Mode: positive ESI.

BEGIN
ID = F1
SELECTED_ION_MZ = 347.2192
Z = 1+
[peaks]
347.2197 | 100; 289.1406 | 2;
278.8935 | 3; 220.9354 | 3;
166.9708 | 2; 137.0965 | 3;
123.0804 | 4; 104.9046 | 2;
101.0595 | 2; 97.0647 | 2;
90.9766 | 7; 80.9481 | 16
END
Ion formula C19H32NaO4+; adduct and structure open. Another ion of the same compound would help confirm this. Eluted at 536 s.

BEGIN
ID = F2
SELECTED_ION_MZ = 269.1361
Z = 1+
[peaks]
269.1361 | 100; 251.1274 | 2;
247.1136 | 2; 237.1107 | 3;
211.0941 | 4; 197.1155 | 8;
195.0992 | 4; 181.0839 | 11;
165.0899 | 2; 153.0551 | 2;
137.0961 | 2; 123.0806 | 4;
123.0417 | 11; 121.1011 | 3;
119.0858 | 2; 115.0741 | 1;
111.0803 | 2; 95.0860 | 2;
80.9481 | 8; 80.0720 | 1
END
Likely formula C12H22O5 ([M+Na]+, ion C12H22NaO5+). Confidence 0.82. Eluted at 366 s.
Peaks:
269.1361 precursor
237.1107 C11H18NaO4+ loss of CH4O
211.0941 C9H16NaO4+ loss of C3H6O
197.1155 C9H18NaO3+ loss of C3H4O2
195.0992 C9H16NaO3+ loss of C3H6O2
181.0839 C8H14NaO3+ loss of C4H8O2
137.0961 C9H13O+
121.1011 C9H13+
119.0858 C9H11+
111.0803 C7H11O+
95.0860 C7H11+

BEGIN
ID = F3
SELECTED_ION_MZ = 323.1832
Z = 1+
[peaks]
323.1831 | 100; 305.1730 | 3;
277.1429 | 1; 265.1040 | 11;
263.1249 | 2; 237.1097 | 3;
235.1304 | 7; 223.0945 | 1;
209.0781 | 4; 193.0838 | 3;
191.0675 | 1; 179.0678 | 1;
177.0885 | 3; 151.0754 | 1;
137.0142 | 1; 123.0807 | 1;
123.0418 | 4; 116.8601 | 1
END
Best ion formula, uncertain: C16H28NaO5+. Confidence 0.58. Eluted at 401 s.
Peaks:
323.1831 precursor
305.1730 C16H26NaO4+ loss of H2O
265.1040 C12H18NaO5+ loss of C4H10
263.1249 C13H20NaO4+ loss of C3H8O
237.1097 C11H18NaO4+ loss of C5H10O
235.1304 C12H20NaO3+ loss of C4H8O2
223.0945 C10H16NaO4+
209.0781 C9H14NaO4+
193.0838 C9H14NaO3+
191.0675 C9H12NaO3+
179.0678 C8H12NaO3+
177.0885 C9H14NaO2+
151.0754 C9H11O2+

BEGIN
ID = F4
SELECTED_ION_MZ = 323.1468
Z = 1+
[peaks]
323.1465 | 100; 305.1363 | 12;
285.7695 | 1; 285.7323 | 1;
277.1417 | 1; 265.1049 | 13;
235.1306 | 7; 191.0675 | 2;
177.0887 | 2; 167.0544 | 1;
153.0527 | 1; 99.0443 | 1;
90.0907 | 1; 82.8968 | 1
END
Best ion formula, uncertain: C15H24NaO6+. The call may need more than this one scan. Confidence 0.83. Eluted at 280 s.
Peaks:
323.1465 precursor
305.1363 C15H22NaO5+ loss of H2O
277.1417 C14H22NaO4+ loss of CH2O2
265.1049 C12H18NaO5+ loss of C3H6O
235.1306 C12H20NaO3+ loss of C3H4O3
191.0675 C9H12NaO3+
177.0887 C9H14NaO2+
167.0544 C5H11O6+
153.0527 C6H10NaO3+
99.0443 C5H7O2+

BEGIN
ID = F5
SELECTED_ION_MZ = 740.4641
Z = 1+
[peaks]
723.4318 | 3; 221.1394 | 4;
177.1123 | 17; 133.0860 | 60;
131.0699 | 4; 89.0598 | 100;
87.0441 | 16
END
Likely HO-PEG16-OH, OCCOCCOCCOCCOCCOCCOCCOCCOCCOCCOCCOCCOCCOCCOCCOCCO (C32H66O17, [M+NH4]+). Likely class: Organooxygen compounds. Confidence 0.83. Eluted at 300 s.
Ranked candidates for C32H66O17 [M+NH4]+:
HO-PEG16-OH, OCCOCCOCCOCCOCCOCCOCCOCCOCCOCCOCCOCCOCCOCCOCCOCCO (0.83)
not listed (0.17)
Peaks:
177.1123 C8H17O4+ (*CCOCCOCCOCCO)
133.0860 C6H13O3+ (*CCOCCOCCO)
131.0699 C6H11O3+
89.0598 C4H9O2+ (*CCOCCO)
87.0441 C4H7O2+

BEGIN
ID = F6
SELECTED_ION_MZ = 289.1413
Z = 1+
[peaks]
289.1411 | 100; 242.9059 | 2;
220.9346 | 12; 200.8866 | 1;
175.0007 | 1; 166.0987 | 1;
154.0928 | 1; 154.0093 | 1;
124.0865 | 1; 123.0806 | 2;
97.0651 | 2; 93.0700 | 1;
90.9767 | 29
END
By mass alone: 97.0651 C6H9O+. Eluted at 352 s.

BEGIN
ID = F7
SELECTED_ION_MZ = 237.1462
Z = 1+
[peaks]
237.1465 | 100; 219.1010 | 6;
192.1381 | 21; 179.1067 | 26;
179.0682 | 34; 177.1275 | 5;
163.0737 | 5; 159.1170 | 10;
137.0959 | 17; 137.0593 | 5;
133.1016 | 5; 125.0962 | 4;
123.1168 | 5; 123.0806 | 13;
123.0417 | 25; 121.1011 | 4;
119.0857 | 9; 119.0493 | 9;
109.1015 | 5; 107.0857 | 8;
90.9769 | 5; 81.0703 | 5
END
Best ion formula, uncertain: C12H22NaO3+. The call may need more than this one scan. Confidence 0.63. Eluted at 469 s.
Peaks:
237.1465 precursor
179.0682 C8H12NaO3+ loss of C4H10
177.1275 C12H17O+ loss of H5NaO2
163.0737 C8H12NaO2+ loss of C4H10O
159.1170 C12H15+ loss of H7NaO3
137.0959 C9H13O+
133.1016 C10H13+
125.0962 C8H13O+
123.1168 C9H15+
121.1011 C9H13+
119.0857 C9H11+
109.1015 C8H13+
107.0857 C8H11+
81.0703 C6H9+

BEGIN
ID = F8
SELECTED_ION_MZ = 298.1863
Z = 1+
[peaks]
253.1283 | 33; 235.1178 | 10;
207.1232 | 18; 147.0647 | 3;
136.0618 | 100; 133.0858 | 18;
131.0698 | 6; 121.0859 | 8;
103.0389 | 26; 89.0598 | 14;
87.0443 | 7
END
Best ion formula, uncertain: C12H28NO7+. The call may need more than this one scan. Confidence 0.77. Eluted at 153 s.
Ranked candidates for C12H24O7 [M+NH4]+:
O=CCOCCOCCOCCOCCOCCO (0.09)
1,4,7,10,13,16-hexaoxacyclooctadecan-2-ol, OC1COCCOCCOCCOCCOCCO1 (0.05)
CCOC(=O)COCCOCCOCCOCCO (0.03)
not listed (0.83)
Peaks:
253.1283 C10H21O7+ loss of C2H7N
235.1178 C10H19O6+ loss of C2H9NO
207.1232 C9H19O5+ loss of C3H9NO2
133.0858 C6H13O3+
131.0698 C6H11O3+
121.0859 C5H13O3+
103.0389 C4H7O3+
89.0598 C4H9O2+
87.0443 C4H7O2+

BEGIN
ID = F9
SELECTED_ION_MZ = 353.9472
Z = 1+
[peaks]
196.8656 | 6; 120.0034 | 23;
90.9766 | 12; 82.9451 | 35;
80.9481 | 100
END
Reads as inorganic or metal-containing ion. Confidence 0.65. Eluted at 37 s.

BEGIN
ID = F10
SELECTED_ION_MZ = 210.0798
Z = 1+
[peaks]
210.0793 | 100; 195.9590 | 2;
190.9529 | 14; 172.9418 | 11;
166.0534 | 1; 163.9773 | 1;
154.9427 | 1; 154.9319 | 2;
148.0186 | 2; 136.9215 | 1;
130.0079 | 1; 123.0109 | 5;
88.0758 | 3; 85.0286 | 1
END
Best ion formula, uncertain: C7H16NO4S+. Eluted at 48 s.

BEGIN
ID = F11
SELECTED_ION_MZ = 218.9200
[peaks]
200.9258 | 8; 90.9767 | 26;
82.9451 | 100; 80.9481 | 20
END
Best ion formula, uncertain: C3HCl2F3NaO2+. Confidence 0.58. Eluted at 38 s.
Ranked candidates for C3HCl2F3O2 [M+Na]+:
dichloromethyl 2,2,2-trifluoroacetate, O=C(OC(Cl)Cl)C(F)(F)F (0.36)
not listed (0.64)
Peaks:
82.9451 CHCl2+

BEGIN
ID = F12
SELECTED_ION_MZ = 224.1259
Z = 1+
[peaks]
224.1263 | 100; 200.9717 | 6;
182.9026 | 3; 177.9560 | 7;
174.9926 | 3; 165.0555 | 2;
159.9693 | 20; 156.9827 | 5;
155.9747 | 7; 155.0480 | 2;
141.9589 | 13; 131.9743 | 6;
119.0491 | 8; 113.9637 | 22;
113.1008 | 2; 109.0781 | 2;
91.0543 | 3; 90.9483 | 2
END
Reads as inorganic or metal-containing ion. Confidence 0.80. Eluted at 299 s.

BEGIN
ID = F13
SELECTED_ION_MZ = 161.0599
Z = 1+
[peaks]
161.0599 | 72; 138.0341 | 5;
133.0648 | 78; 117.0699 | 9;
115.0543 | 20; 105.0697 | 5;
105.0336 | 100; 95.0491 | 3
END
Likely 3-Benzoylpropionic acid, O=C(O)CCC(=O)c1ccccc1 (C10H10O3, [M+H-H2O]+). Confidence 0.80. Eluted at 331 s.
Ranked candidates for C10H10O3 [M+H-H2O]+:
3-Benzoylpropionic acid, O=C(O)CCC(=O)c1ccccc1 (0.80)
not listed (0.20)
Peaks:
161.0599 precursor
133.0648 C9H9O+ loss of CO
117.0699 C9H9+ loss of CO2
115.0543 C9H7+ loss of CH2O2
105.0697 C8H9+ loss of C2O2
105.0336 C7H5O+ benzoyl

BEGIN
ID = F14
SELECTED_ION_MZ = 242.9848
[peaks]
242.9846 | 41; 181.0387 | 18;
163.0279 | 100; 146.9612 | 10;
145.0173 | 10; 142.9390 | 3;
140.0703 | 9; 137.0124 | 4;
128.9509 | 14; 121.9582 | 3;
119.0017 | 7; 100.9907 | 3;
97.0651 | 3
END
Losses from the precursor: SO3 to 163.0279. Eluted at 53 s.

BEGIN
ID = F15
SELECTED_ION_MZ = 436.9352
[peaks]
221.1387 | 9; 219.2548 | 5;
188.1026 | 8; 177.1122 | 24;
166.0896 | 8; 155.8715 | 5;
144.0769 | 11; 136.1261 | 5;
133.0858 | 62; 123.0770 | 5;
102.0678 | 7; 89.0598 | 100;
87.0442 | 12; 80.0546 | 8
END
By mass alone: 144.0769 C5H10N3O2+, 133.0858 C6H13O3+, 89.0598 C4H9O2+, 87.0442 C4H7O2+. Eluted at 360 s.

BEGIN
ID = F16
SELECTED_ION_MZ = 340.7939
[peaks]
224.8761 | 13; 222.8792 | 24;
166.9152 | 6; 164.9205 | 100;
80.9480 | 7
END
Reads as inorganic or metal-containing ion. Confidence 0.80. Eluted at 44 s.

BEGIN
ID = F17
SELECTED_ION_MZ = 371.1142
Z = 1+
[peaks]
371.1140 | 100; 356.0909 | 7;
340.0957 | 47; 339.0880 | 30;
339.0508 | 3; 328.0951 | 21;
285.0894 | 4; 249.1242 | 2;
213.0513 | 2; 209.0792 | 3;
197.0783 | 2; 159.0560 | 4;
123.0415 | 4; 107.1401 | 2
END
Formula candidates: C21H15N4O3+ (score 0.23, explains 67%). Losses from the precursor: CH4O to 339.0880. Eluted at 346 s.

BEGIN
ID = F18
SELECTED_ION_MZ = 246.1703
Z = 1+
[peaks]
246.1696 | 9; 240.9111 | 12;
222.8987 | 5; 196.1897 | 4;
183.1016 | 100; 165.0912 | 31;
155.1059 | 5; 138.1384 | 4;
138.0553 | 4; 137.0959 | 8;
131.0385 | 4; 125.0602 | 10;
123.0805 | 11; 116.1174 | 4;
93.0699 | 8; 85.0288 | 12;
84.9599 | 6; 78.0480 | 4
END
Likely formula C12H20O4 ([M+NH4]+, ion C12H24NO4+). Confidence 0.90. Eluted at 192 s.
Peaks:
246.1696 precursor
183.1016 C10H15O3+ loss of C2H9NO
165.0912 C10H13O2+ loss of C2H11NO2
155.1059 C9H15O2+ loss of C3H9NO2
137.0959 C9H13O+
125.0602 C7H9O2+
93.0699 C7H9+
85.0288 C4H5O2+

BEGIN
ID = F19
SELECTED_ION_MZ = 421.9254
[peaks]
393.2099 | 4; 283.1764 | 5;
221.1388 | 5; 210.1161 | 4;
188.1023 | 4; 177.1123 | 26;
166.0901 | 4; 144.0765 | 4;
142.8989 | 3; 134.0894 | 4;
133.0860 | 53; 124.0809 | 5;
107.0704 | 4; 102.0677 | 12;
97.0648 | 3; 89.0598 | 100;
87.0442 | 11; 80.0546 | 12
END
By mass alone: 133.0860 C6H13O3+, 89.0598 C4H9O2+, 87.0442 C4H7O2+. Eluted at 356 s.

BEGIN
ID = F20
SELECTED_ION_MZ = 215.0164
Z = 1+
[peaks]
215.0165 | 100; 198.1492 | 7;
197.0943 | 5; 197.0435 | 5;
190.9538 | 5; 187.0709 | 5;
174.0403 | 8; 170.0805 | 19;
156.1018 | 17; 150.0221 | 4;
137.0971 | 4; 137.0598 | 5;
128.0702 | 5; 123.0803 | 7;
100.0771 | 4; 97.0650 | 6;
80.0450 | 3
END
Not annotated. Eluted at 53 s.

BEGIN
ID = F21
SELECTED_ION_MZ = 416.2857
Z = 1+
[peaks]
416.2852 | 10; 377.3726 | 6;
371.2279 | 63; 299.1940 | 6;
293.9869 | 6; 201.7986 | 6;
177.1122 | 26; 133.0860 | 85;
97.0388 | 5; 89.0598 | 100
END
Likely formula C18H38O9 ([M+NH4]+, ion C18H42NO9+). Confidence 0.82. Eluted at 217 s.
Ranked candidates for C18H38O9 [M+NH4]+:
3,6,9,12,15,18,21,24-octaoxahexacosan-1-ol, CCOCCOCCOCCOCCOCCOCCOCCOCCO (0.41)
not listed (0.59)
Peaks:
416.2852 precursor
371.2279 C16H35O9+ loss of C2H7N
177.1122 C8H17O4+
133.0860 C6H13O3+
89.0598 C4H9O2+

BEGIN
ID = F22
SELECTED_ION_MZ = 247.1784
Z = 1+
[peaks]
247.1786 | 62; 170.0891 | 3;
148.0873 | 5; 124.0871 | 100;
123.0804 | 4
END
Unknown. Eluted at 512 s.

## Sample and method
Source given for the study: Coral
Instrument: Q Exactive
Study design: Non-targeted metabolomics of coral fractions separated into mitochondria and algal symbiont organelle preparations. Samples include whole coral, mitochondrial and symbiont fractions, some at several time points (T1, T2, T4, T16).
Title: Coral Organelles
Keywords: Coral, non-targted metabolomics
